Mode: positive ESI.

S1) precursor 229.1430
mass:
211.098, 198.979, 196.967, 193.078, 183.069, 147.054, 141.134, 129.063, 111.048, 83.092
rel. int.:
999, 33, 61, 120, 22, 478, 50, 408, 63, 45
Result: Tentative composition C12H21O4+. A better scan would help confirm this. Much of the strong signal is not assigned to this ion. It comes off at 1197 s.

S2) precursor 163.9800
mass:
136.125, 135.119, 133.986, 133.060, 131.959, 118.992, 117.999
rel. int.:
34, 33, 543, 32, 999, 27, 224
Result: Reads as inorganic or metal-containing ion. A better scan would help confirm this. Estimated probability 0.78. It comes off at 1197 s.

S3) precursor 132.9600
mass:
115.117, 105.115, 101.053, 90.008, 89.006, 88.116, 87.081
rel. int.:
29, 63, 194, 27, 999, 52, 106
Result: Reads as inorganic or metal-containing ion. A better scan would help confirm this. Estimated probability 0.78. It comes off at 1198 s.

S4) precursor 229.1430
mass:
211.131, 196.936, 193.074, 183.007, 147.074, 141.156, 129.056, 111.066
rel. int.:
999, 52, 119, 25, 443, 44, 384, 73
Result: C12H21O4+; most likely C12H20O4 as [M+H]+. No structure assigned. A better scan would help confirm this. Estimated probability 0.71. It comes off at 1198 s.
Peak assignments: 211.131 = C12H19O3+ loss of H2O | 129.056 = C6H9O3+

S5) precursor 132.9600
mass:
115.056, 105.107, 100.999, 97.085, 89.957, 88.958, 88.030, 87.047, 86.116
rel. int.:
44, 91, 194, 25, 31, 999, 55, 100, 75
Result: Reads as inorganic or metal-containing ion. A better scan would help confirm this. Estimated probability 0.78. It comes off at 1199 s.

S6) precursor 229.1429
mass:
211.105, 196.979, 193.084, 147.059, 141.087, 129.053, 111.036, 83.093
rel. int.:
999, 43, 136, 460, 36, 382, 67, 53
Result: Tentative composition C12H21O4+. A better scan would help confirm this. Much of the strong signal is not assigned to this ion. It comes off at 1199 s.

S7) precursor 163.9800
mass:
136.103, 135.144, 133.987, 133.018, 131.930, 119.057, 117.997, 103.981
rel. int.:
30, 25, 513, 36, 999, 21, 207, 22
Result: Reads as inorganic or metal-containing ion. A better scan would help confirm this. Estimated probability 0.78. It comes off at 1199 s.

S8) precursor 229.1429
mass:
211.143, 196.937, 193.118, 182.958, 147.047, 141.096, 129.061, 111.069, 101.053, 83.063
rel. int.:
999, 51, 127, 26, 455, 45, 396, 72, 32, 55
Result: Tentative composition C12H21O4+. A better scan would help confirm this. Much of the strong signal is not assigned to this ion. It comes off at 1200 s.

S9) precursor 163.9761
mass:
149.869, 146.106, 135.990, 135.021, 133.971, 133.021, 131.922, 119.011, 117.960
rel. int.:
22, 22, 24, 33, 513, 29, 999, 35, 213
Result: Likely nickel adduct ion: NiC7H6O+. Estimated probability 0.66. It comes off at 1200 s.

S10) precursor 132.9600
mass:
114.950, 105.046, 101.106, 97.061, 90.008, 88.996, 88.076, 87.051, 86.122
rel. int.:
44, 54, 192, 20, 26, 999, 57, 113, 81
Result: Reads as inorganic or metal-containing ion. A better scan would help confirm this. Estimated probability 0.78. It comes off at 1201 s.

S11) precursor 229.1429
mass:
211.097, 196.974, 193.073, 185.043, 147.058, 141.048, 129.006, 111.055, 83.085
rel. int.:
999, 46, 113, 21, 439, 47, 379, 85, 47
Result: Tentative composition C12H21O4+. A better scan would help confirm this. Much of the strong signal is not assigned to this ion. It comes off at 1201 s.

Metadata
Species: Homo sapiens
MS platform: LTQ Orbitrap Velos (Thermo Scientific)
Preparation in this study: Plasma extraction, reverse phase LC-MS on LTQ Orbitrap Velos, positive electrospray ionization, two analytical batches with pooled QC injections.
Material: maternal plasma
Title: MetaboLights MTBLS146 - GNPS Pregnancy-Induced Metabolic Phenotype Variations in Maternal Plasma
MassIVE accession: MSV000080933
